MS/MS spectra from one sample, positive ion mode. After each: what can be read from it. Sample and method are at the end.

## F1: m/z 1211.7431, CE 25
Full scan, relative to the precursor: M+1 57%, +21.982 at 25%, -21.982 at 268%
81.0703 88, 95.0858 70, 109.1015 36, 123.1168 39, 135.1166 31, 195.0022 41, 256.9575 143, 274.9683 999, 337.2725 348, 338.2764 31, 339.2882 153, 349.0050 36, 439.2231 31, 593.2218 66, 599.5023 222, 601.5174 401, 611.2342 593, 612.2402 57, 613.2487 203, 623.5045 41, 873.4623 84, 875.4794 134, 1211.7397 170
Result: Ion formula probably C63H114NaO16P2+. This ion alone may not settle the call. tR 695 s.

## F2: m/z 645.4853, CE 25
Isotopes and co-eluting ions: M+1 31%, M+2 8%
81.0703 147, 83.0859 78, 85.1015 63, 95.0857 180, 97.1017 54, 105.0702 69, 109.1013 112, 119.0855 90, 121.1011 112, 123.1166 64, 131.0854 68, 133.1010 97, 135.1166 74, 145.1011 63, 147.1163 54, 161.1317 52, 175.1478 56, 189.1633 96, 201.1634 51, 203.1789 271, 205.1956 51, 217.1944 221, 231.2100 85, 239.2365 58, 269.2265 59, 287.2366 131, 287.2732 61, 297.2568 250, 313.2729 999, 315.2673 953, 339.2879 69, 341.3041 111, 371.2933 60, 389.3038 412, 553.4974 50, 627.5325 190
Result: Ion formula probably C38H70KO5+. tR 699 s.
Peaks: 81.0703 = C6H9+; 83.0859 = C6H11+; 85.1015 = C6H13+; 95.0857 = C7H11+; 97.1017 = C7H13+; 105.0702 = C8H9+; 109.1013 = C8H13+; 119.0855 = C9H11+; 121.1011 = C9H13+; 123.1166 = C9H15+; 131.0854 = C10H11+; 133.1010 = C10H13+; 135.1166 = C10H15+; 145.1011 = C11H13+; 147.1163 = C11H15+; 175.1478 = C13H19+; 189.1633 = C14H21+; 201.1634 = C15H21+; 203.1789 = C15H23+; 205.1956 = C15H25+; 239.2365 = C16H31O+; 269.2265 = C20H29+; 287.2366 = C20H31O+; 287.2732 = C21H35+; 297.2568 = C22H33+; 313.2729 = C19H37O3+; 315.2673 = C22H35O+; 341.3041 = C21H41O3+; 389.3038 = C25H41O3+; 553.4974 = C38H65O2+ loss of H5KO3

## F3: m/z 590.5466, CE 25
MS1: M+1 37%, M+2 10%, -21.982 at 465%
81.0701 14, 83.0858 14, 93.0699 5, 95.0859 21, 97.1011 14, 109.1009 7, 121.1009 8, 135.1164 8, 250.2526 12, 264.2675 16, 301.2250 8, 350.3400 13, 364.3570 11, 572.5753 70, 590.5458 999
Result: Composition C36H73NNaO3+; not identified further. Class: Sphingolipids. This ion alone may not settle the call. Confidence 0.98. tR 691 s.
Peaks: 81.0701 = C6H9+; 83.0858 = C6H11+; 93.0699 = C7H9+; 95.0859 = C7H11+; 97.1011 = C7H13+; 109.1009 = C8H13+; 121.1009 = C9H13+; 135.1164 = C10H15+; 250.2526 = C17H32N+; 264.2675 = C16H35NNa+; 350.3400 = C21H45NNaO+; 590.5458 = precursor

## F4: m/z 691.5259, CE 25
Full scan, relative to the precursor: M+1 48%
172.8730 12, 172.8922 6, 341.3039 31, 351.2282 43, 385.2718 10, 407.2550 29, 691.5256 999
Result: Ion formula probably C43H72NaO5+. This ion alone may not settle the call. tR 695 s.

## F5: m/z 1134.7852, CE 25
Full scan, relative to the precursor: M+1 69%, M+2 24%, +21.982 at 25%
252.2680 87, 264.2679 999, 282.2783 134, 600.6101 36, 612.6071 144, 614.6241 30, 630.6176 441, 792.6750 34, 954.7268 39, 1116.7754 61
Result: Likely formula C60H111NO18 ([M+H]+, ion C60H112NO18+). Confidence 0.97. tR 695 s.
Peaks: 252.2680 = C17H34N+; 264.2679 = C18H34N+; 282.2783 = C18H36NO+; 630.6176 = C42H80NO2+; 1116.7754 = C60H110NO17+ loss of H2O
Ranked candidates for C60H111NO18 [M+H]+: CCCCCCCCC=CCCCCCCCCCCCCCC(=O)NC(COC1OC(CO)C(OC2OC(CO)C(OC3OC(CO)C(O)C(O)C3O)C(O)C2O)C(O)C1O)C(O)C=CCCCCCCCCCCCCC (30%); iGb3Cer d18:1/24:1, CCCCCCCCC=CCCCCCCCCCCCCCC(=O)NC(COC1OC(CO)C(OC2OC(CO)C(O)C(OC3OC(CO)C(O)C(O)C3O)C2O)C(O)C1O)C(O)C=CCCCCCCCCCCCCC (12%); something else (58%)

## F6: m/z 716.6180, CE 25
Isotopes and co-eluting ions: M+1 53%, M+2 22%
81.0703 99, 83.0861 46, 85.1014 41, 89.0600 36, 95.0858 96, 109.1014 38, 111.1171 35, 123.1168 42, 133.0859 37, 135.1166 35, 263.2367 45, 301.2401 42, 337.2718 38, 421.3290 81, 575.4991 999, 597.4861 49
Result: Low-mass fragments fit 95.0858 C7H11+, 81.0703 C6H9+. No confident formula. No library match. tR 699 s.

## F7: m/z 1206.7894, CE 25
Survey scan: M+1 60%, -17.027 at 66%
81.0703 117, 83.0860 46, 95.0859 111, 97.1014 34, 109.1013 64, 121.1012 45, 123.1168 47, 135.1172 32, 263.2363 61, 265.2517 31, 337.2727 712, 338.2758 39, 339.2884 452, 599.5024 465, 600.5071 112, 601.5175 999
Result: Ion formula probably C63H118NO16P2+. Some main peaks are unassigned, so the spectrum may be mixed. tR 693 s.

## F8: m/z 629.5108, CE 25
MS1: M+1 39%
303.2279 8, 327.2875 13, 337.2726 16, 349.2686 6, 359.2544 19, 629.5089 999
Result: Composition C38H70NaO5+; not identified further. This ion alone may not settle the call. tR 699 s.

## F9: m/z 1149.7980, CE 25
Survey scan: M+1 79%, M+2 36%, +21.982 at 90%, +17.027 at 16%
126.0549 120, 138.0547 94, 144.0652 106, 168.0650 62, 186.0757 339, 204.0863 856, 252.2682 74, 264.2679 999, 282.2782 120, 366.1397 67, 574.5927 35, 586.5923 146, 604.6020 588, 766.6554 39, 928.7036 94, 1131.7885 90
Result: Tentatively CCCCCCCCCCCCCC=CC(O)C(COC1OC(CO)C(OC2OC(CO)C(O)C(OC3OC(CO)C(O)C(O)C3NC(C)=O)C2O)C(O)C1O)NC(=O)CCCCCCCCCCCCCCCCCCCCC or a related isomer (C60H112N2O18, [M+H]+). Class: Sphingolipids. Confidence 0.52. tR 692 s.
Peaks: 126.0549 = C6H8NO2+; 138.0547 = C7H8NO2+; 144.0652 = C6H10NO3+; 168.0650 = C8H10NO3+; 186.0757 = C8H12NO4+; 204.0863 = C8H14NO5+; 252.2682 = C17H34N+; 264.2679 = C18H34N+; 366.1397 = C14H24NO10+; 1131.7885 = C60H111N2O17+ loss of H2O
Ranked candidates for C60H112N2O18 [M+H]+: GA2 d18:1/22:0, CCCCCCCCCCCCCC=CC(O)C(COC1OC(CO)C(OC2OC(CO)C(OC3OC(CO)C(O)C(O)C3NC(C)=O)C(O)C2O)C(O)C1O)NC(=O)CCCCCCCCCCCCCCCCCCCCC (15%); CCCCCCCCCCCCCC=CC(O)C(COC1OC(CO)C(OC2OC(CO)C(O)C(OC3OC(CO)C(O)C(O)C3NC(C)=O)C2O)C(O)C1O)NC(=O)CCCCCCCCCCCCCCCCCCCCC (10%); something else (75%)

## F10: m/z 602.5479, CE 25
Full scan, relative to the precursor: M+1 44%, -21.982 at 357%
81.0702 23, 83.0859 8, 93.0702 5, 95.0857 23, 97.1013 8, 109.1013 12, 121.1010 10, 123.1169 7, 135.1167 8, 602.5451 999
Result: Low-mass fragments fit 135.1167 C10H15+, 123.1169 C9H15+, 121.1010 C9H13+, 109.1013 C8H13+, 97.1013 C7H13+, 95.0857 C7H11+, 93.0702 C7H9+, 83.0859 C6H11+, 81.0702 C6H9+. No confident formula. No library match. tR 699 s.

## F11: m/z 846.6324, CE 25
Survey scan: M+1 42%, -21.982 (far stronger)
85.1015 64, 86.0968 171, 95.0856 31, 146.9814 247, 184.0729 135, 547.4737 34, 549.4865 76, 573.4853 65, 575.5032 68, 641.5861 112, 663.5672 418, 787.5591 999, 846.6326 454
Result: Composition C50H89NO7P+; not identified further. A better scan would help confirm this. tR 697 s.

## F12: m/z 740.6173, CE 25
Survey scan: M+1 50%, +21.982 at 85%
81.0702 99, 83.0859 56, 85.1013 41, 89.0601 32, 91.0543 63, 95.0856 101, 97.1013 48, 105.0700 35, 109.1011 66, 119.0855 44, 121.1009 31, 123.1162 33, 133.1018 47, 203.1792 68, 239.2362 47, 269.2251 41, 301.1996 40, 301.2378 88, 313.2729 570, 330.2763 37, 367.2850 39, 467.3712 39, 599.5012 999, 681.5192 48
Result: Low-mass fragments fit 109.1011 C8H13+, 95.0856 C7H11+, 91.0543 C7H7+, 83.0859 C6H11+, 81.0702 C6H9+. No confident formula. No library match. tR 694 s.

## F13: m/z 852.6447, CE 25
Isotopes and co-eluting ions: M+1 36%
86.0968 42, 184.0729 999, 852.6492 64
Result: Ion formula probably C49H91NO8P+. Confidence 0.83. tR 690 s.
Peaks: 86.0968 = C5H12N+; 184.0729 = C5H15NO4P+; 852.6492 = precursor

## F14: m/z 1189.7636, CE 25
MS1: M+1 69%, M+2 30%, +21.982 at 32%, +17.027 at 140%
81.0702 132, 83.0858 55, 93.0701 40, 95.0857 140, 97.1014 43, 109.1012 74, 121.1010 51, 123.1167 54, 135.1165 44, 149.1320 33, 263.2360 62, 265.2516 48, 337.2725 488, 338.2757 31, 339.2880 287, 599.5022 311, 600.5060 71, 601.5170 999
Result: Low-mass fragments fit 123.1167 C9H15+, 121.1010 C9H13+, 109.1012 C8H13+, 95.0857 C7H11+, 83.0858 C6H11+, 81.0702 C6H9+. No confident formula. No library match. tR 698 s.

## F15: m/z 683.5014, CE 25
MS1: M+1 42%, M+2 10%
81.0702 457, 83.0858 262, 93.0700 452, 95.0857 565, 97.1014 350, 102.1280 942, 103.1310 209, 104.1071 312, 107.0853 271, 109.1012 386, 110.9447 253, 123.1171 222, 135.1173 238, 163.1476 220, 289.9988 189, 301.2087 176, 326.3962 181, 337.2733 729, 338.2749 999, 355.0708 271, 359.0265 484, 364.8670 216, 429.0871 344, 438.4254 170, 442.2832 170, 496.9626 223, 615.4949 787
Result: Ion formula probably C41H72KO5+. This ion alone may not settle the call. tR 700 s.

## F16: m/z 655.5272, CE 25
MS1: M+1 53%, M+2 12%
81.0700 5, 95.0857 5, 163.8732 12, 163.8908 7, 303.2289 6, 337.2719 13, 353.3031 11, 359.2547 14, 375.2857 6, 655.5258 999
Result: Ion formula probably C40H72NaO5+. tR 698 s.
Peaks: 81.0700 = C6H9+; 95.0857 = C7H11+; 303.2289 = C18H32NaO2+; 337.2719 = C19H38NaO3+; 353.3031 = C20H42NaO3+; 359.2547 = C21H36NaO3+; 655.5258 = precursor

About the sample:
Organism or sample type: Mus musculus
Instrument: Thermo Q Exactive Plus Orbitrap
Study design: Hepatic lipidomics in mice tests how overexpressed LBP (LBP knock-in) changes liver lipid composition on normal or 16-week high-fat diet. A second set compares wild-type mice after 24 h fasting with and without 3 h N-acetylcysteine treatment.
Sample metadata: treatment: 24 h fasting, no NAC; method: positive mode, reversed phase C18; genotype: wild type; material: liver; chromatography: Reversed phase; ACQUITY UPLC CSH C18 (100 x 2.1mm,1.7um)
Dataset: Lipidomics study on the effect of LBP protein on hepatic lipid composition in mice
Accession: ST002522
